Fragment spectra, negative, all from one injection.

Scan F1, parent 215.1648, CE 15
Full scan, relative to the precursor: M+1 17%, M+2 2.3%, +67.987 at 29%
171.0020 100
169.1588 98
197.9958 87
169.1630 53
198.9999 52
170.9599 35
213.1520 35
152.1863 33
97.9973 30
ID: Best ion formula, uncertain: C12H23O3-. Much of the strong signal is not assigned to this ion. Eluted at 709 s.

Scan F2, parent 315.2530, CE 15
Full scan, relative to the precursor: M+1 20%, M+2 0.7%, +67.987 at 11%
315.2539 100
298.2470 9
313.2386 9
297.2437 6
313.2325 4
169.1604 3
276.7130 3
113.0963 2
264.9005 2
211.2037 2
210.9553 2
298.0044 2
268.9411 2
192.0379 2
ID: C18H35O4-; most likely C18H36O4 as [M-H]-. No structure assigned. Eluted at 713 s.

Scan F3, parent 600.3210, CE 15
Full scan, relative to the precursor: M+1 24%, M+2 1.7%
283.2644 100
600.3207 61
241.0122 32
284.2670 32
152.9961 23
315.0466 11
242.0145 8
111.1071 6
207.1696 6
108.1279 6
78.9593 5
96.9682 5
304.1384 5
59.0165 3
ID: Probably LPI 18:0, C27H53O12P, as [M-H]-. The selected precursor is its M+1 isotope peak. Estimated probability 0.79. Eluted at 722 s.

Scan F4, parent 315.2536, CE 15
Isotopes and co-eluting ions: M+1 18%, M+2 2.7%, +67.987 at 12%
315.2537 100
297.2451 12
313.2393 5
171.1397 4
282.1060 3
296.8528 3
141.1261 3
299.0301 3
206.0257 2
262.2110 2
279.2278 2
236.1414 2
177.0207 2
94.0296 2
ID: Best ion formula, uncertain: C18H35O4-. Eluted at 746 s.

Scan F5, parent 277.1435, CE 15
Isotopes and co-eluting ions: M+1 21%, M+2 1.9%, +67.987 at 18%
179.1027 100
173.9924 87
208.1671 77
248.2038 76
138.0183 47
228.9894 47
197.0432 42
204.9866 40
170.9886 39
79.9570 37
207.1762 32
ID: Best ion formula, uncertain: C16H21O4-. Much of the strong signal is not assigned to this ion. Eluted at 755 s.

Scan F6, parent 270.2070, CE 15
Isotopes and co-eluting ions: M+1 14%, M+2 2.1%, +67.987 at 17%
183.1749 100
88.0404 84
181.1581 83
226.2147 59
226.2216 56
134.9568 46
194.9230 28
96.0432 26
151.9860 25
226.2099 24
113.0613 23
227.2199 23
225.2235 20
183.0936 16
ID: Formula: undetermined. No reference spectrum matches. Eluted at 761 s.

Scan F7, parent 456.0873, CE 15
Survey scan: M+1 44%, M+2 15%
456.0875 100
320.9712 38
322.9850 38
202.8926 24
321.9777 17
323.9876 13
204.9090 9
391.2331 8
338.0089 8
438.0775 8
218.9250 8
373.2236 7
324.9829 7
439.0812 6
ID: Likely inorganic or metal-containing ion. Estimated probability 0.80. Eluted at 763 s.

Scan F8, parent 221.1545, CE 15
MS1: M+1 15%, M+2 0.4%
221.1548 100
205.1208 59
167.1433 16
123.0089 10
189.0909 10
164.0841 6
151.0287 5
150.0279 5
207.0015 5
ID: Best ion formula, uncertain: C14H21O2-. Eluted at 764 s.

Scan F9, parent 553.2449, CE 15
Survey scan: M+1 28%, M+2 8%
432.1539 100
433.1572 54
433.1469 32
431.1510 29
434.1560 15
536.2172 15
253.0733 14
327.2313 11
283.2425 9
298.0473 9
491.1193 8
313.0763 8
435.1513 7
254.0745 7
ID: Formula candidates: C29H37N4O5S- (88% of fragment height). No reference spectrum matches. Eluted at 768 s.

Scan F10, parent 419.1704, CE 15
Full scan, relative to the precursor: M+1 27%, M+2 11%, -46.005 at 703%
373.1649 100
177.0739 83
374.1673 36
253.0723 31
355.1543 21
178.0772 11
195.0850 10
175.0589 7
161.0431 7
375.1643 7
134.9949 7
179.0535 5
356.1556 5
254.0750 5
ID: Best ion formula, uncertain: C23H31O3S2-. Estimated probability 0.65. Eluted at 769 s.
Annotated peaks: m/z 134.9949 C4H7OS2-; m/z 161.0431 C10H9S-; m/z 175.0589 C11H11S-; m/z 177.0739 C11H13S-; m/z 179.0535 C10H11OS-; m/z 195.0850 C11H15OS-; m/z 253.0723 C13H17OS2-; m/z 355.1543 C22H27S2-; m/z 373.1649 C22H29OS2-

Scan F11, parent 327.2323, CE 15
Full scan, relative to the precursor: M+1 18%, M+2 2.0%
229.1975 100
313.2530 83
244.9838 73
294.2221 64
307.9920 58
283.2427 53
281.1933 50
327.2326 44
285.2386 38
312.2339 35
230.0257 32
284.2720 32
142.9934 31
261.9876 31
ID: Best ion formula, uncertain: C22H31O2-. The call may need more than this one scan. Much of the strong signal is not assigned to this ion. Eluted at 796 s.

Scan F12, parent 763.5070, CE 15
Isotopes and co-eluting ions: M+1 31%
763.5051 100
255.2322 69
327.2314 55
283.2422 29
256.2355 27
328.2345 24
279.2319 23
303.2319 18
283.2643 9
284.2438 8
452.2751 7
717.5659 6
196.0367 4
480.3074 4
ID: Probably PE 38:6, C43H74NO8P, as [M-H]-. The selected precursor is its M+1 isotope peak. Estimated probability 0.88. Eluted at 803 s.

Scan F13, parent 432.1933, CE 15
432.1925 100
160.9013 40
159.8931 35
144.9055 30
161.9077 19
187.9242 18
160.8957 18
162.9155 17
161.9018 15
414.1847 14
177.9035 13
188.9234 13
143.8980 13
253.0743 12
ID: Neutral losses: H2O to 414.1847. Formula: undetermined. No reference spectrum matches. Eluted at 811 s.

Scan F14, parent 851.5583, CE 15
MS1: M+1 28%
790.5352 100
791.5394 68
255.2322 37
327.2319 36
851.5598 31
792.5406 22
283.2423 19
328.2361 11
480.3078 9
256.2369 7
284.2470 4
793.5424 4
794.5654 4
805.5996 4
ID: Probably PC 38:6, C46H80NO8P, as [M+HCOO]-. The selected precursor is its M+1 isotope peak. Estimated probability 0.89. Eluted at 834 s.

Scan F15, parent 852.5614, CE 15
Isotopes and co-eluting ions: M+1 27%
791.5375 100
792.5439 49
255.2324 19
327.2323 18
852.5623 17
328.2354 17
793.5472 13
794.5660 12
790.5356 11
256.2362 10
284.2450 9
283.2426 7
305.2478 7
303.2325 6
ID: Best ion formula, uncertain: C47H81NO10P-. The selected precursor is its M+2 isotope peak. Eluted at 836 s.

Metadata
Mass spectrometer: Waters SYNAPT G2-S
